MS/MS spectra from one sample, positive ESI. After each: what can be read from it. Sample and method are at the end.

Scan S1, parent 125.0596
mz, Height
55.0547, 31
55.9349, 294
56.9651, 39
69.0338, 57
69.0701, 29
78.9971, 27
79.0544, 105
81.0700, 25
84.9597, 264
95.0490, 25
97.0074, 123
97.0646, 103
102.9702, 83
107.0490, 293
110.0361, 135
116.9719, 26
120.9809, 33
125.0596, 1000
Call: Composition C7H9O2+; not identified further. tR 94 s.

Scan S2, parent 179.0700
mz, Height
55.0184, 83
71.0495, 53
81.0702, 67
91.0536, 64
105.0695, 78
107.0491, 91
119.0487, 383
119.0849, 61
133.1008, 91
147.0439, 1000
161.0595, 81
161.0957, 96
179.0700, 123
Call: Tentatively Methyl 4-hydroxycinnamate, COC(=O)C=Cc1ccc(O)cc1 or a related isomer (C10H10O3, [M+H]+). Confidence 0.51. tR 96 s.
Possible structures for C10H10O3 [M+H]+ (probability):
- 38% Methyl 4-hydroxycinnamate, COC(=O)C=Cc1ccc(O)cc1
- 7% Coniferyl aldehyde, COc1cc(C=CC=O)ccc1O
- 55% other
Peak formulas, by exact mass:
- 55.0184 = C3H3O+
- 71.0495 = C4H7O+
- 81.0702 = C6H9+ (C4H2O3 lost)
- 91.0536 = C7H7+ (C3H4O3 lost)
- 105.0695 = C8H9+ (C2H2O3 lost)
- 107.0491 = C7H7O+ (C3H4O2 lost)
- 119.0487 = C8H7O+ (C2H4O2 lost)
- 147.0439 = C9H7O2+ (CH4O lost)
- 161.0595 = C10H9O2+ (H2O lost)
- 179.0700 = precursor

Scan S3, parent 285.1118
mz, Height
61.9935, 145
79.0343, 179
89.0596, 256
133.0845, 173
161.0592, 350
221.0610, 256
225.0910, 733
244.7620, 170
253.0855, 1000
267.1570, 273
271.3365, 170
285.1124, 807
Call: Composition C17H17O4+; not identified further. This scan alone may not settle the call. Confidence 0.98. tR 96 s.
Peak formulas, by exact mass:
- 161.0592 = C10H9O2+
- 225.0910 = C15H13O2+ (C2H4O2 lost)
- 253.0855 = C16H13O3+ (CH4O lost)
- 285.1124 = precursor

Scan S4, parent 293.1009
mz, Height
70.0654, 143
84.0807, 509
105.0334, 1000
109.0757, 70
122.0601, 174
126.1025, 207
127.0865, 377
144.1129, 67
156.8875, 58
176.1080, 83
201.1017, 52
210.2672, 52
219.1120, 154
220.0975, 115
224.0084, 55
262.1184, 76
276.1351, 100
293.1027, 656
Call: Ion formula probably C11H18KN4O3+. Another ion of the same compound would help confirm this. Confidence 0.59. tR 100 s.
Peak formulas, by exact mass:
- 70.0654 = C4H8N+
- 84.0807 = C5H10N+
- 105.0334 = C7H5O+
- 109.0757 = C6H9N2+
- 122.0601 = C7H8NO+
- 126.1025 = C6H12N3+
- 127.0865 = C6H11N2O+
- 144.1129 = C6H14N3O+
- 293.1027 = precursor

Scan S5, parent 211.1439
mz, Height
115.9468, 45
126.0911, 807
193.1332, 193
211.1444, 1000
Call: Ion C11H19N2O2+, likely [M+H]+ of C11H18N2O2; structure open. Confidence 0.89. tR 102 s.
Possible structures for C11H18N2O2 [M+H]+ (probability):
- 12% 1-[2-(2-oxopyrrolidin-1-yl)propyl]pyrrolidin-2-one, CC(CN1CCCC1=O)N1CCCC1=O
- 88% other
Peak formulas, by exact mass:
- 126.0911 = C7H12NO+ (C4H7NO lost)
- 193.1332 = C11H17N2O+ (H2O lost)
- 211.1444 = precursor

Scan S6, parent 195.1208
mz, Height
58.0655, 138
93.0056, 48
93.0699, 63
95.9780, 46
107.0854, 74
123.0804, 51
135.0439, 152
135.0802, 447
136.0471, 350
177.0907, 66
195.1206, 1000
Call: Ion C11H16NO2+, likely [M+H]+ of C11H15NO2; structure open. What was isolated is the M+1 isotope of that ion. Confidence 0.73. tR 104 s.

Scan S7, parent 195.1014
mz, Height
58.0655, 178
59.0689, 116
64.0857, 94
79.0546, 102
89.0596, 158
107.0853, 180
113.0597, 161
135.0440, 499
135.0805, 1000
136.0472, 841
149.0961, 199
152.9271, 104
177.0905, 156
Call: Ion C11H15O3+, likely [M+H]+ of C11H14O3; structure open. Confidence 0.87. tR 104 s.
Peak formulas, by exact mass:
- 79.0546 = C6H7+
- 107.0853 = C8H11+ (C3H4O3 lost)
- 113.0597 = C6H9O2+ (C5H6O lost)
- 135.0440 = C8H7O2+ (C3H8O lost)
- 135.0805 = C9H11O+ (C2H4O2 lost)
- 149.0961 = C10H13O+ (CH2O2 lost)
- 177.0905 = C11H13O2+ (H2O lost)

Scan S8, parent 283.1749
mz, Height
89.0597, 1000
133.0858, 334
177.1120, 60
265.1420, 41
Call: Likely Hexaethylene glycol, OCCOCCOCCOCCOCCOCCO (C12H26O7, [M+H]+). Class: Organooxygen compounds. Confidence 0.83. tR 108 s.
Possible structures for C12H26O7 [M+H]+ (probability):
- 83% Hexaethylene glycol, OCCOCCOCCOCCOCCOCCO
- 17% other
Peak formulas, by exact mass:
- 89.0597 = C4H9O2+
- 133.0858 = C6H13O3+
- 177.1120 = C8H17O4+

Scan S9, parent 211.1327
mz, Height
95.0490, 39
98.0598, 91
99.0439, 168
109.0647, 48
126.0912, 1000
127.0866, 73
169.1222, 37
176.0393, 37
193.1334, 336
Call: Composition C12H19O3+; not identified further. This scan alone may not settle the call. tR 116 s.

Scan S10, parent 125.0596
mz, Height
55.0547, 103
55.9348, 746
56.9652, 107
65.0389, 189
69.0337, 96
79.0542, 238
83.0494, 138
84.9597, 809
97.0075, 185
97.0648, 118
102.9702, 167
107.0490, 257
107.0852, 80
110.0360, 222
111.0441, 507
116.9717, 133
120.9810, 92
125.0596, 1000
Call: Composition C7H9O2+; not identified further. tR 117 s.

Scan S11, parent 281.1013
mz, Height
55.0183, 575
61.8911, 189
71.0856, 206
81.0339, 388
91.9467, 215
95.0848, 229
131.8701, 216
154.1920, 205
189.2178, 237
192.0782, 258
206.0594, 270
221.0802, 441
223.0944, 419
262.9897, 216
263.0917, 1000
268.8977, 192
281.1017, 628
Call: Ion formula probably C14H17O6+. This scan alone may not settle the call. Confidence 0.78. tR 123 s.
Peak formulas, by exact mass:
- 55.0183 = C3H3O+
- 71.0856 = C5H11+
- 81.0339 = C5H5O+
- 95.0848 = C7H11+
- 192.0782 = C11H12O3+•
- 221.0802 = C12H13O4+ (C2H4O2 lost)
- 263.0917 = C14H15O5+ (H2O lost)
- 281.1017 = precursor

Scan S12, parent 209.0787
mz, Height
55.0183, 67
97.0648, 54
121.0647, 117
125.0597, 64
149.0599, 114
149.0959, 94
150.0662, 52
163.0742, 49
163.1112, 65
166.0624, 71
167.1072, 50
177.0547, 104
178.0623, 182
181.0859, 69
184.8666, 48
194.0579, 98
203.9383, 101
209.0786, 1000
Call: Losses from the precursor: CH2O2 to 163.0742. By mass alone: 149.0959 C10H13O+, 125.0597 C7H9O2+, 121.0647 C8H9O+, 97.0648 C6H9O+, 55.0183 C3H3O+. tR 124 s.

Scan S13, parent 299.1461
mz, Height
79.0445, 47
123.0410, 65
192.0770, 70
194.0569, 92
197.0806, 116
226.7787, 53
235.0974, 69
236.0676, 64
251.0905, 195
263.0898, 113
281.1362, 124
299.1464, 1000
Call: Ion formula probably C13H24NaO6+. This scan alone may not settle the call. tR 126 s.

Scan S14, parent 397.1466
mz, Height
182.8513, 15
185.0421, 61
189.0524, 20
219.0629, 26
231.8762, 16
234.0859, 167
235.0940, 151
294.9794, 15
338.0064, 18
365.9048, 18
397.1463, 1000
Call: Tentatively Dihydrosyringin, COc1cc(CCCO)cc(OC)c1OC1OC(CO)C(O)C(O)C1O or a related isomer (C17H26O9, [M+Na]+). Confidence 0.52. tR 127 s.
Possible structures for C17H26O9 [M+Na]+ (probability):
- 52% Dihydrosyringin, COc1cc(CCCO)cc(OC)c1OC1OC(CO)C(O)C(O)C1O
- 48% other
Peak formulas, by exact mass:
- 185.0421 = C6H10NaO5+
- 189.0524 = C9H10NaO3+
- 219.0629 = C10H12NaO4+
- 234.0859 = C11H15NaO4+•
- 235.0940 = C11H16NaO4+
- 397.1463 = precursor

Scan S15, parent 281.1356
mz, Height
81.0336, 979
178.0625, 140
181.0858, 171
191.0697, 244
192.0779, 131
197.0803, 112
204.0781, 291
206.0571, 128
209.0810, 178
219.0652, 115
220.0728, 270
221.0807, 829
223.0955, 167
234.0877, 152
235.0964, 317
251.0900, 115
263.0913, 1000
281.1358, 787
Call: By mass alone: 81.0336 C5H5O+. tR 127 s.

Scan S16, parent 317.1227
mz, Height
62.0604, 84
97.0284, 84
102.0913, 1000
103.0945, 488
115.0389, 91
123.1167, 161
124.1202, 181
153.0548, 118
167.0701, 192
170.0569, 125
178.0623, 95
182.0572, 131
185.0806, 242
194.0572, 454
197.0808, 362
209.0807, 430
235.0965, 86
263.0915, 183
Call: Ion C14H21O8+, likely [M+H]+ of C14H20O8; structure open. Confidence 0.95. tR 128 s.
Peak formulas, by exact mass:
- 97.0284 = C5H5O2+
- 115.0389 = C5H7O3+
- 123.1167 = C9H15+
- 153.0548 = C8H9O3+
- 167.0701 = C9H11O3+
- 170.0569 = C8H10O4+•
- 182.0572 = C9H10O4+•
- 185.0806 = C9H13O4+
- 194.0572 = C10H10O4+•
- 197.0808 = C10H13O4+
- 209.0807 = C11H13O4+
- 235.0965 = C13H15O4+ (CH6O4 lost)
- 263.0915 = C14H15O5+ (3 H2O lost)

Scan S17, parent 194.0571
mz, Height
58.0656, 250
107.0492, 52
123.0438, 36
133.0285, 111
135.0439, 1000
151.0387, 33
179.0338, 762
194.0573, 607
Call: By mass alone: 58.0656 C3H8N+. Formula candidates: C6H13NO4P+ (93% of fragment height). tR 129 s.

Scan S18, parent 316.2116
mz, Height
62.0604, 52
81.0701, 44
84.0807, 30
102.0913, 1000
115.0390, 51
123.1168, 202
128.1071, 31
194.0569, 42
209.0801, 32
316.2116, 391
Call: Ion C16H30NO5+, likely [M+H]+ of C16H29NO5; structure open. Class: Fatty Acyls. Confidence 0.89. tR 131 s.
Possible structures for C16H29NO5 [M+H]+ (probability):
- 11% COC(=O)CCC(=O)OCCN1C(C)(C)CC(O)CC1(C)C
- 3% CC1(C)CC(OC(=O)CCCC(=O)O)CC(C)(C)N1CCO (in silico)
- 3% COC(=O)CCC(=O)OC1CC(C)(C)N(CCO)C(C)(C)C1 (in silico)
- 83% other
Peak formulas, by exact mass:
- 62.0604 = C2H8NO+
- 81.0701 = C6H9+
- 102.0913 = C5H12NO+
- 115.0390 = C5H7O3+
- 123.1168 = C9H15+
- 316.2116 = precursor

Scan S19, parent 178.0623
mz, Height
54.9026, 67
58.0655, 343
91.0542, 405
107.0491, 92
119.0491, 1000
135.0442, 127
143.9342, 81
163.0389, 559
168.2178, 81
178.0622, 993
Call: Reads as calcium adduct ion (CaC4H14N2O3+). Confidence 0.57. tR 132 s.

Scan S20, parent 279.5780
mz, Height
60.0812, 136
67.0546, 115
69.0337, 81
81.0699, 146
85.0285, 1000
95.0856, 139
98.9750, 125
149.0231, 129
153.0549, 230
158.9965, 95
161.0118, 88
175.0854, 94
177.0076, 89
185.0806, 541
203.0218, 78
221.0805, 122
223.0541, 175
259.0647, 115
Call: By mass alone: 69.0337 C4H5O+, 67.0546 C5H7+, 60.0812 C3H10N+. tR 133 s.

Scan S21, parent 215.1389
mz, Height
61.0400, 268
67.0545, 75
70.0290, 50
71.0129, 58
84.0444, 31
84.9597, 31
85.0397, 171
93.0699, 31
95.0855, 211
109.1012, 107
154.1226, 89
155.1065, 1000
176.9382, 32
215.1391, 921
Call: [M+H]+ of C10H18N2O3; best candidate, uncertain: Dethiobiotin, CC1NC(=O)NC1CCCCCC(=O)O. Confidence 0.59. tR 134 s.
Possible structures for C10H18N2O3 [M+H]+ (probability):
- 59% Dethiobiotin, CC1NC(=O)NC1CCCCCC(=O)O
- 41% other
Peak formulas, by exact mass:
- 67.0545 = C5H7+
- 70.0290 = C3H4NO+
- 71.0129 = C3H3O2+
- 85.0397 = C3H5N2O+
- 95.0855 = C7H11+
- 109.1012 = C8H13+
- 154.1226 = C9H16NO+ (CH3NO2 lost)
- 155.1065 = C9H15O2+ (CH4N2O lost)
- 215.1391 = precursor

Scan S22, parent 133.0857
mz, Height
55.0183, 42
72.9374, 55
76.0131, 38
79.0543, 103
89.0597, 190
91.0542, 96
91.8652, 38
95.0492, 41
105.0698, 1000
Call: Losses from the precursor: 3 H2O to 79.0543. By mass alone: 89.0597 C4H9O2+. tR 136 s.

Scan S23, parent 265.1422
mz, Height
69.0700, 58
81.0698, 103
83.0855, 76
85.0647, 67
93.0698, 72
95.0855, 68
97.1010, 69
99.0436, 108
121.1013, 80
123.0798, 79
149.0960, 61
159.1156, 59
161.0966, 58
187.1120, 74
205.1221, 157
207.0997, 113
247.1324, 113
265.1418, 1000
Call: Ion formula probably C15H21O4+. This scan alone may not settle the call. Confidence 0.61. tR 141 s.
Peak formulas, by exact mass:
- 69.0700 = C5H9+
- 81.0698 = C6H9+
- 83.0855 = C6H11+
- 85.0647 = C5H9O+
- 93.0698 = C7H9+
- 95.0855 = C7H11+
- 97.1010 = C7H13+
- 99.0436 = C5H7O2+
- 121.1013 = C9H13+
- 123.0798 = C8H11O+
- 149.0960 = C10H13O+
- 161.0966 = C11H13O+
- 187.1120 = C13H15O+ (C2H6O3 lost)
- 205.1221 = C13H17O2+ (C2H4O2 lost)
- 247.1324 = C15H19O3+ (H2O lost)
- 265.1418 = precursor

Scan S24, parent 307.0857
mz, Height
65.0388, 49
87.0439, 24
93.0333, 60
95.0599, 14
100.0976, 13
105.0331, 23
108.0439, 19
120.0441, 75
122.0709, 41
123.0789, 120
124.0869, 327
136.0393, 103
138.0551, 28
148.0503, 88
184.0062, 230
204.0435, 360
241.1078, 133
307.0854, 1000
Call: Likely Cc1cc(C)nc(NS(=O)(=O)c2ccc(NC=O)cc2)n1 (C13H14N4O3S, [M+H]+). Class: Benzene and substituted derivatives. Confidence 0.73. tR 143 s.
Possible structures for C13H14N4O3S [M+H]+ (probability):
- 73% Cc1cc(C)nc(NS(=O)(=O)c2ccc(NC=O)cc2)n1
- 27% other
Peak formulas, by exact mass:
- 65.0388 = C5H5+
- 87.0439 = C4H7O2+
- 93.0333 = C6H5O+
- 105.0331 = C7H5O+
- 108.0439 = C6H6NO+
- 120.0441 = C7H6NO+
- 122.0709 = C6H8N3+
- 123.0789 = C6H9N3+•
- 124.0869 = C6H10N3+
- 136.0393 = C7H6NO2+
- 138.0551 = C7H8NO2+
- 148.0503 = C7H6N3O+
- 184.0062 = C7H6NO3S+
- 204.0435 = C6H10N3O3S+
- 241.1078 = C13H13N4O+ (H2O2S lost)
- 307.0854 = precursor

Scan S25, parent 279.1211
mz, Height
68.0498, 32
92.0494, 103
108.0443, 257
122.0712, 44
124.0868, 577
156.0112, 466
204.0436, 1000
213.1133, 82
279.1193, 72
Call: By mass alone: 124.0868 C6H10N3+, 108.0443 C6H6NO+, 92.0494 C6H6N+. tR 143 s.

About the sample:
Source given for the study: environmental samples
Instrument: Q Exactive
Method: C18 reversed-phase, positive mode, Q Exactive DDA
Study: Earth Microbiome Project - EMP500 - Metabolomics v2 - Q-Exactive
